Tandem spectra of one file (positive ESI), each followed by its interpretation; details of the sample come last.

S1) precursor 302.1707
302.1704 (99, C13H24N3O5+ precursor), 279.9562 (14), 270.1448 (26, C12H20N3O4+ (loss of CH4O)), 243.9789 (19), 224.1394 (19, C11H18N3O2+ (loss of C2H6O3)), 211.9958 (15), 198.9865 (17), 181.9795 (26), 180.9748 (11), 180.9064 (39), 179.1178 (43, C10H15N2O+), 169.9857 (66), 166.0862 (25, C9H12NO2+), 156.0765 (12, C6H10N3O2+), 154.0586 (31), 147.1130 (18, C6H15N2O2+), 147.0766 (19, C5H11N2O3+), 137.0457 (98, C4H9O5+), 136.0482 (30), 130.0864 (18, C6H12NO2+), 130.0500 (33, C5H8NO3+), 129.1388 (13, C7H17N2+), 120.0809 (40, C8H10N+), 112.8957 (11), 112.1121 (18, C7H14N+), 110.0715 (87, C5H8N3+), 104.1073 (23, C5H14NO+), 95.0608 (22, C5H7N2+), 86.0970 (18, C5H12N+), 85.0290 (11, C4H5O2+), 84.0813 (54, C5H10N+), 84.0449 (31, C4H6NO+), 72.0815 (18, C4H10N+), 70.0658 (45, C4H8N+), 69.0704 (14, C5H9+), 60.0564 (100)
Tentative composition C13H24N3O5+. This spectrum alone may not be enough to confirm it. Confidence 0.67. Retention time: 21 s.
Ranked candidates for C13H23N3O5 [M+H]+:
Ser-Val-Pro, CC(C)C(NC(=O)C(N)CO)C(=O)N1CCCC1C(=O)O, p=41%
not listed, p=59%

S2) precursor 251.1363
251.1363 (9, C11H20N2NaO3+ precursor), 249.1524 (15), 232.1176 (4), 214.1074 (3), 186.1120 (4), 184.0123 (2), 162.0771 (2), 156.9747 (3), 137.0661 (5), 137.0459 (19), 136.0618 (100), 134.0325 (6), 132.0765 (3), 126.0220 (50), 120.9663 (3), 119.0901 (5), 118.0864 (50, C5H12NO2+), 114.0664 (2), 108.0117 (5), 103.0392 (2), 97.0288 (5, C5H5O2+), 87.0326 (2), 86.0970 (2), 86.0322 (12), 85.0289 (25, C4H5O2+), 84.0813 (7, C5H10N+), 72.0813 (4), 70.0658 (6, C4H8N+), 60.0815 (3)
Tentative composition C11H20N2NaO3+. Another ion of the same compound would help confirm this. Confidence 0.89. Retention time: 24 s.

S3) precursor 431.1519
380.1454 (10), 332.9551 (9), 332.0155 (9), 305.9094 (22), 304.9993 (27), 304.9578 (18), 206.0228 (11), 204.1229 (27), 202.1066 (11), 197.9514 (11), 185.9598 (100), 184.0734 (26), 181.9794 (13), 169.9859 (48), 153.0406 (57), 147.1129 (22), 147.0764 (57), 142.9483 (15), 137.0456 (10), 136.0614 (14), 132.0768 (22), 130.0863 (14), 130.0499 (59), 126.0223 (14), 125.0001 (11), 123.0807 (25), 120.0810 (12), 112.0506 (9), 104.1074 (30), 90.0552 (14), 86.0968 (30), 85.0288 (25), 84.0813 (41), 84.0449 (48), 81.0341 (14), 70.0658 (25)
Fragments with one fitting formula: 147.1129 C6H15N2O2+, 147.0764 C5H11N2O3+, 130.0499 C5H8NO3+, 120.0810 C8H10N+, 112.0506 C4H6N3O+, 104.1074 C5H14NO+, 90.0552 C3H8NO2+, 86.0968 C5H12N+, 85.0288 C4H5O2+, 84.0813 C5H10N+, 84.0449 C4H6NO+, 81.0341 C5H5O+, 70.0658 C4H8N+. Retention time: 28 s.

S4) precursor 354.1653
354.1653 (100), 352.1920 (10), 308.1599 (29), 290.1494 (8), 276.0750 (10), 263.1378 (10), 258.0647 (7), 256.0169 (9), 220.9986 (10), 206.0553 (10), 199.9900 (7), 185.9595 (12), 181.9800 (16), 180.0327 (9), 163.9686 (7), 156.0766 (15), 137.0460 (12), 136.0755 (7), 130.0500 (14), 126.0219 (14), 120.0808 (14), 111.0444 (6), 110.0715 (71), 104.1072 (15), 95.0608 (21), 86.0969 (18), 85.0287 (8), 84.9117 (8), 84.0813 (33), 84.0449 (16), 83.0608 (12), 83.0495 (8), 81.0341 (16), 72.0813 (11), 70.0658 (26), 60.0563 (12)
Mass differences fit CH2O2 + H2O to 290.1494. Tentative formulas, best first: C16H24N3O6+, score 0.83. If right, neutral C16H23N3O6, [M+H]+. Under C16H24N3O6+: fragments: 308.1599 C15H22N3O4+, 290.1494 C15H20N3O3+, 156.0766 C6H10N3O2+, 136.0755 C8H10NO+, 130.0500 C5H8NO3+, 120.0808 C8H10N+, 111.0444 C6H7O2+, 110.0715 C5H8N3+, 104.1072 C5H14NO+, 95.0608 C5H7N2+, 86.0969 C5H12N+, 85.0287 C4H5O2+, 84.0813 C5H10N+, 84.0449 C4H6NO+, 83.0608 C4H7N2+, 83.0495 C5H7O+, 81.0341 C5H5O+, 72.0813 C4H10N+, 70.0658 C4H8N+. Retention time: 28 s.

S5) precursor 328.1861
328.1852 (35, C15H26N3O5+ precursor), 306.9930 (4), 288.9833 (7), 264.1689 (4), 228.9774 (7), 201.9334 (16), 199.9899 (4), 197.9520 (8), 188.0704 (17), 184.0729 (7), 181.9789 (22), 180.8928 (39), 163.9687 (8), 156.0768 (9, C6H10N3O2+), 154.9415 (10), 146.0602 (7, C9H8NO+), 137.0457 (15, C4H9O5+), 136.9310 (8), 130.0497 (8, C5H8NO3+), 126.0220 (9), 116.0707 (9, C5H10NO2+), 113.0601 (4), 110.0715 (47, C5H8N3+), 104.1072 (9, C5H14NO+), 95.0609 (7, C5H7N2+), 95.0495 (7, C6H7O+), 86.0969 (13, C5H12N+), 85.0288 (4, C4H5O2+), 84.0812 (28, C5H10N+), 84.0447 (12, C4H6NO+), 81.0340 (12, C5H5O+), 72.0814 (13, C4H10N+), 70.0657 (51, C4H8N+), 67.0549 (9, C5H7+), 60.0564 (100), 56.9655 (4)
Tentative composition C15H26N3O5+. Another ion of the same compound would help confirm this. Confidence 0.67. Retention time: 40 s.

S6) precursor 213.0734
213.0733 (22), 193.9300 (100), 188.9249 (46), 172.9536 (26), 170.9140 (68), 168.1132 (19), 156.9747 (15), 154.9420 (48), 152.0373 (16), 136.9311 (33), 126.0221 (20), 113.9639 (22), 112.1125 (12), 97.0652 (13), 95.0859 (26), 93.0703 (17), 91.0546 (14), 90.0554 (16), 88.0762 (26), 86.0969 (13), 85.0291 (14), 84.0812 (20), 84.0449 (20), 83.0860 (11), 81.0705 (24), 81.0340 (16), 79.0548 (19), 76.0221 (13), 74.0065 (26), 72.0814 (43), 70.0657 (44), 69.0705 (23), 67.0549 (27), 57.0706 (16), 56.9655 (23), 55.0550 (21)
Fragments with one fitting formula: 97.0652 C6H9O+, 90.0554 C3H8NO2+, 85.0291 C4H5O2+, 84.0449 C4H6NO+, 83.0860 C6H11+, 81.0705 C6H9+, 70.0657 C4H8N+, 69.0705 C5H9+, 67.0549 C5H7+, 57.0706 C4H9+, 55.0550 C4H7+. Retention time: 45 s.

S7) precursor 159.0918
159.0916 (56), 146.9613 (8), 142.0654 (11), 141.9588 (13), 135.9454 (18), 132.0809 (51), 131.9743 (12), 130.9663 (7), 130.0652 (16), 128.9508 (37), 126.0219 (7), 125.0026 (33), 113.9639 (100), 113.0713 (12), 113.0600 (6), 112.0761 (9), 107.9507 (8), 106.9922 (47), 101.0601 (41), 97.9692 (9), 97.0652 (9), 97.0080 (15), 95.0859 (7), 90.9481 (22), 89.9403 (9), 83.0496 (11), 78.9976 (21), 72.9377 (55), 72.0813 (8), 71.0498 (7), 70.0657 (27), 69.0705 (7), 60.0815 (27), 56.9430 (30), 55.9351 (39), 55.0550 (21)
Tentative composition C10H11N2+. This spectrum alone may not be enough to confirm it. Some main peaks are unassigned, so the spectrum may be mixed. Retention time: 52 s.

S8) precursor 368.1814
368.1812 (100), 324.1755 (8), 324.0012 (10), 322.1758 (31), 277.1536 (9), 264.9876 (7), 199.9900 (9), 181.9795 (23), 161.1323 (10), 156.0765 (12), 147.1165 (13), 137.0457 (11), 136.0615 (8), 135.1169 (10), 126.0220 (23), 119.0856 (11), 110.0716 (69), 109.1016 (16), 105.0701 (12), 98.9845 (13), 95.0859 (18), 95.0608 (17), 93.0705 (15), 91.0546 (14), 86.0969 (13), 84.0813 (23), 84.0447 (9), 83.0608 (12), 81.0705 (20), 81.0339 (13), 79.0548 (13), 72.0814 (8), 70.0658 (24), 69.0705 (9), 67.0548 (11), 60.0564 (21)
Tentative formulas, best first: C17H26N3O6+, score 0.80. If right, neutral C17H25N3O6, [M+H]+. Under C17H26N3O6+: assigned ions: 322.1758 C16H24N3O4+, 161.1323 C12H17+, 156.0765 C6H10N3O2+, 147.1165 C11H15+, 137.0457 C4H9O5+, 136.0615 C4H10NO4+, 135.1169 C10H15+, 119.0856 C9H11+, 110.0716 C5H8N3+, 109.1016 C8H13+, 105.0701 C8H9+, 95.0859 C7H11+, 95.0608 C5H7N2+, 93.0705 C7H9+, 91.0546 C7H7+, 86.0969 C5H12N+, 84.0813 C5H10N+, 84.0447 C4H6NO+, 83.0608 C4H7N2+, 81.0705 C6H9+, 81.0339 C5H5O+, 79.0548 C6H7+, 72.0814 C4H10N+, 70.0658 C4H8N+, 69.0705 C5H9+, 67.0548 C5H7+. Retention time: 54 s.

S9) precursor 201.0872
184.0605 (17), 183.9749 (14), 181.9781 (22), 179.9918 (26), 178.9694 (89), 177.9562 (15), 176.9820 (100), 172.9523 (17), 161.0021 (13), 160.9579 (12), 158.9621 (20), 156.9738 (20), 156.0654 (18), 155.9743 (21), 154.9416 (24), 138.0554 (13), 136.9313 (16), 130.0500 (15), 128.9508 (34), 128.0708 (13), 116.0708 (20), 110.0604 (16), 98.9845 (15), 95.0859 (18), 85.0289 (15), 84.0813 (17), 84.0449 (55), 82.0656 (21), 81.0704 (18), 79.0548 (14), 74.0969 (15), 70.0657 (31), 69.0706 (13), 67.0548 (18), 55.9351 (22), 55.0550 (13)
Tentative composition C8H13N2O4+. This spectrum alone may not be enough to confirm it. Some main peaks are unassigned, so the spectrum may be mixed. Retention time: 90 s.

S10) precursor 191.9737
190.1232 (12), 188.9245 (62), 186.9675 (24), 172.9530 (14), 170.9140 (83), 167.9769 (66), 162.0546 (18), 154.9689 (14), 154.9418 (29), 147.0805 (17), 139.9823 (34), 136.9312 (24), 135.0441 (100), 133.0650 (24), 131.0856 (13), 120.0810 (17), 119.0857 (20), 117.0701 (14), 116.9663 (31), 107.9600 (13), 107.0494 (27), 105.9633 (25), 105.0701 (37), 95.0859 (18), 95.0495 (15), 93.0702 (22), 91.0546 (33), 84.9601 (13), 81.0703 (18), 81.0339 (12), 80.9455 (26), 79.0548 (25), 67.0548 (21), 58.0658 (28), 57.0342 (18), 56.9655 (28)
Unassigned. Retention time: 108 s.

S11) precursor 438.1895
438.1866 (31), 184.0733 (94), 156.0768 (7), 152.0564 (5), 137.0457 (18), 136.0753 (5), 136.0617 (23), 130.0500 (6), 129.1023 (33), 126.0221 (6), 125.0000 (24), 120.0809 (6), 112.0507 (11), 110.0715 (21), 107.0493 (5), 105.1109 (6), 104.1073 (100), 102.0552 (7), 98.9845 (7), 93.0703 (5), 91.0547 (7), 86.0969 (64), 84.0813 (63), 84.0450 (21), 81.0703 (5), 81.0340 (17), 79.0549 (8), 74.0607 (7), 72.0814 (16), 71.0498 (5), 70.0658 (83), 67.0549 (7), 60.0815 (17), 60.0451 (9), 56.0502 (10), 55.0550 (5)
Fragments with one fitting formula: 156.0768 C6H10N3O2+, 130.0500 C5H8NO3+, 120.0809 C8H10N+, 112.0507 C4H6N3O+, 110.0715 C5H8N3+, 104.1073 C5H14NO+, 102.0552 C4H8NO2+, 93.0703 C7H9+, 91.0547 C7H7+, 86.0969 C5H12N+, 84.0813 C5H10N+, 84.0450 C4H6NO+, 81.0703 C6H9+, 81.0340 C5H5O+, 79.0549 C6H7+, 74.0607 C3H8NO+, 72.0814 C4H10N+, 71.0498 C4H7O+, 70.0658 C4H8N+, 67.0549 C5H7+, 60.0815 C3H10N+, 60.0451 C2H6NO+, 56.0502 C3H6N+, 55.0550 C4H7+. Retention time: 118 s.

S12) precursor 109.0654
109.0651 (69, C7H9O+ precursor), 107.0856 (4), 107.0494 (13), 96.0096 (4), 95.0497 (3), 94.0417 (5), 93.0702 (3), 92.0501 (3), 91.0546 (17, C7H7+ (loss of H2O)), 90.9482 (3), 88.0047 (14), 87.0045 (100), 86.0065 (5), 83.0608 (4), 83.0496 (6, C5H7O+ (loss of C2H2)), 82.0734 (4), 82.0657 (7), 81.0704 (65, C6H9+ (loss of CO)), 81.0340 (12, C5H5O+ (loss of C2H4)), 80.0578 (8), 80.0500 (31), 79.0548 (71, C6H7+ (loss of CH2O)), 77.9993 (46), 72.9378 (3), 69.0706 (2), 67.0549 (51, C5H7+ (loss of C2H2O)), 65.0392 (6, C5H5+ (loss of C2H4O)), 55.0549 (7, C4H7+ (loss of C3H2O)), 55.0186 (3), 53.0394 (11, C4H5+ (loss of C3H4O))
Ion formula C7H9O+; adduct and structure open. Confidence 1.00. Retention time: 136 s.
Ranked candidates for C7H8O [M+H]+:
Benzyl alcohol, OCc1ccccc1, p=7%
2-propenylfuran, CC=Cc1ccco1, p=4%
not listed, p=89%

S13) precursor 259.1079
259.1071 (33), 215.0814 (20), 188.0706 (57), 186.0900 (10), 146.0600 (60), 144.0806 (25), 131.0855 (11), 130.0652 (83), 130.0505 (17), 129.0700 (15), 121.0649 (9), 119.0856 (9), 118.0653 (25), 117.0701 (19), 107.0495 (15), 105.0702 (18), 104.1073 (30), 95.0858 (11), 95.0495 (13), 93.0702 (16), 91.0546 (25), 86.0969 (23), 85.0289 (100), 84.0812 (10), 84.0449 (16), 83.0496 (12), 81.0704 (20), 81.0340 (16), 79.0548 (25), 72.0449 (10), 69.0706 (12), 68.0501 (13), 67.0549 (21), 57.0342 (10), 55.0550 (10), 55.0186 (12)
Mass differences fit C5H7NO3 to 130.0652. Tentative formulas, best first: C14H15N2O3+, score 0.57. If right, neutral C14H14N2O3, [M+H]+. Under C14H15N2O3+: assigned ions: 215.0814 C12H11N2O2+, 188.0706 C11H10NO2+, 146.0600 C9H8NO+, 144.0806 C10H10N+, 131.0855 C10H11+, 130.0652 C9H8N+, 130.0505 C5H8NO3+, 129.0700 C10H9+, 121.0649 C8H9O+, 119.0856 C9H11+, 118.0653 C8H8N+, 117.0701 C9H9+, 107.0495 C7H7O+, 105.0702 C8H9+, 95.0858 C7H11+, 95.0495 C6H7O+, 93.0702 C7H9+, 91.0546 C7H7+, 85.0289 C4H5O2+, 84.0812 C5H10N+, 84.0449 C4H6NO+, 83.0496 C5H7O+, 81.0704 C6H9+, 81.0340 C5H5O+, 79.0548 C6H7+, 72.0449 C3H6NO+, 69.0706 C5H9+, 68.0501 C4H6N+, 67.0549 C5H7+, 57.0342 C3H5O+, 55.0550 C4H7+, 55.0186 C3H3O+. Retention time: 139 s.

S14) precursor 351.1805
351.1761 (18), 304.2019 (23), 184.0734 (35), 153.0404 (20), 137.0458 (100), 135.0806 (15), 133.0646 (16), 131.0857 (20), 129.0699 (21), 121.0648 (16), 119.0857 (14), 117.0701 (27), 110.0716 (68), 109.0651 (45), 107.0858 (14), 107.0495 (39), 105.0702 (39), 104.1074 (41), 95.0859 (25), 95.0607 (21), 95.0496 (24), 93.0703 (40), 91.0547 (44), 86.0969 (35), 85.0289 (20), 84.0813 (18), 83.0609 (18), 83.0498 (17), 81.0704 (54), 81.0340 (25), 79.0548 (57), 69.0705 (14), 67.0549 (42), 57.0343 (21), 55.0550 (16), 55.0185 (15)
Fragments with one fitting formula: 131.0857 C10H11+, 129.0699 C10H9+, 119.0857 C9H11+, 117.0701 C9H9+, 110.0716 C5H8N3+, 109.0651 C7H9O+, 107.0858 C8H11+, 107.0495 C7H7O+, 105.0702 C8H9+, 104.1074 C5H14NO+, 95.0859 C7H11+, 95.0607 C5H7N2+, 95.0496 C6H7O+, 93.0703 C7H9+, 91.0547 C7H7+, 86.0969 C5H12N+, 85.0289 C4H5O2+, 84.0813 C5H10N+, 83.0609 C4H7N2+, 83.0498 C5H7O+, 81.0704 C6H9+, 81.0340 C5H5O+, 79.0548 C6H7+, 69.0705 C5H9+, 67.0549 C5H7+, 57.0343 C3H5O+, 55.0550 C4H7+, 55.0185 C3H3O+. Tentative formulas, best first: C20H23N4O2+, score 0.22. Retention time: 141 s.

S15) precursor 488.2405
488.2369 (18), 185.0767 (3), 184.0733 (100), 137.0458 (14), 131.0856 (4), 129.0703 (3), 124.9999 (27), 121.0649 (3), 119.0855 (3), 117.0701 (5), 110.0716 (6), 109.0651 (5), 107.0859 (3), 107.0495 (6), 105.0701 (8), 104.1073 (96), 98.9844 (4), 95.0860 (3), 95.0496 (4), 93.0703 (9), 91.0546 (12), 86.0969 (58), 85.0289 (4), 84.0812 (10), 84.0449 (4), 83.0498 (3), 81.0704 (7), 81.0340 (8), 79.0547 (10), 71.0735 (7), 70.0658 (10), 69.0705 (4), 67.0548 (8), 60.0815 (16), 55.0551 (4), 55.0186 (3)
Tentative formulas, best first: C23H39NO8P+, score 0.86; C28H35NNaO5+, score 0.12. If right, neutral C23H38NO8P, [M+H]+. Under C23H39NO8P+: peaks explained: 137.0458 C4H9O5+, 124.9999 C2H6O4P+, 117.0701 C9H9+, 109.0651 C7H9O+, 107.0495 C7H7O+, 105.0701 C8H9+, 104.1073 C5H14NO+, 98.9844 H4O4P+, 95.0496 C6H7O+, 93.0703 C7H9+, 91.0546 C7H7+, 86.0969 C5H12N+, 85.0289 C4H5O2+, 84.0812 C5H10N+, 81.0704 C6H9+, 81.0340 C5H5O+, 79.0547 C6H7+, 70.0658 C4H8N+, 69.0705 C5H9+, 67.0548 C5H7+, 60.0815 C3H10N+, 55.0551 C4H7+. Retention time: 146 s.

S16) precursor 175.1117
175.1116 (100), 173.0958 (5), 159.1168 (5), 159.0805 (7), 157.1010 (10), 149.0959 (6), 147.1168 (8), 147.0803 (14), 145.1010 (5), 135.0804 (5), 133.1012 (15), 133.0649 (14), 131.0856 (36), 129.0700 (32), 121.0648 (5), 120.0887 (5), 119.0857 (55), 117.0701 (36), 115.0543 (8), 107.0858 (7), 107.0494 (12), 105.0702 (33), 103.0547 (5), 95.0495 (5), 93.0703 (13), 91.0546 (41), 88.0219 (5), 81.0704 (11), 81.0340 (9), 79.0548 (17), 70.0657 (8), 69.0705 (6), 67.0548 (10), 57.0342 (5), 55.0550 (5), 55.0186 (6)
Mass differences fit C2H4 to 147.0803, C2H2O to 133.1012, C3H6 to 133.0649, C2H6O to 129.0700. Fragments with one fitting formula: 159.1168 C12H15+, 157.1010 C12H13+, 147.1168 C11H15+, 145.1010 C11H13+, 133.1012 C10H13+, 131.0856 C10H11+, 129.0700 C10H9+, 119.0857 C9H11+, 117.0701 C9H9+, 115.0543 C9H7+, 107.0858 C8H11+, 107.0494 C7H7O+, 105.0702 C8H9+, 103.0547 C8H7+, 95.0495 C6H7O+, 93.0703 C7H9+, 91.0546 C7H7+, 81.0704 C6H9+, 81.0340 C5H5O+, 79.0548 C6H7+, 69.0705 C5H9+, 67.0548 C5H7+, 57.0342 C3H5O+, 55.0550 C4H7+, 55.0186 C3H3O+. Retention time: 149 s.

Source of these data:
Sample origin: Mus musculus
MS platform: Q Exactive
Study design: Untargeted LC-MS of mouse heart slices, examined for carnitine-related metabolites in positive mode. Slices were extracted with different solvent schemes, and vehicle and carnitine-treated slices plus blanks and pooled QC were run.
Extract: methanol-water (1:1)
Material: heart slices
Latitude and longitude as deposited: 35.19 N, 97.44 W
Method: C8 column, positive mode, Q Exactive
Dataset: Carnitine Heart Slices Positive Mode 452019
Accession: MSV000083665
